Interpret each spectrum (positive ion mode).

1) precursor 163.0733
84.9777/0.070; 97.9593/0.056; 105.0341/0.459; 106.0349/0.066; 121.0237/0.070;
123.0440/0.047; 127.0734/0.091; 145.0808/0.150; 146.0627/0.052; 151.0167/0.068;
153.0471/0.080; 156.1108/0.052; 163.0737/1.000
The ion is C8H12NaO2+. A better scan would help confirm this. Retention time: 36 s.

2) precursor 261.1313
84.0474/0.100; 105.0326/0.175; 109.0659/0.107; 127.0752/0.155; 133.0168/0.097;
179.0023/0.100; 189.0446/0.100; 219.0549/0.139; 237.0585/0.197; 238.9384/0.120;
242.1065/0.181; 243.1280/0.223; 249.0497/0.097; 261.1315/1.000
By mass alone: 127.0752 C7H11O2+. Formula: undetermined. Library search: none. Retention time: 38 s.

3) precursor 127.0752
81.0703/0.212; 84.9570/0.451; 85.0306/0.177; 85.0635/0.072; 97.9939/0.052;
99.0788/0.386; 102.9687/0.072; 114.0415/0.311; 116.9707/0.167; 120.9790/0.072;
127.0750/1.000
Best ion formula, uncertain: C7H11O2+. Retention time: 40 s.

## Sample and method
Source: Homo sapiens
Acquired on: maXis
Material: feces
Project: Danone fermentation study
Keywords: fecal, fermentation, fermented foods
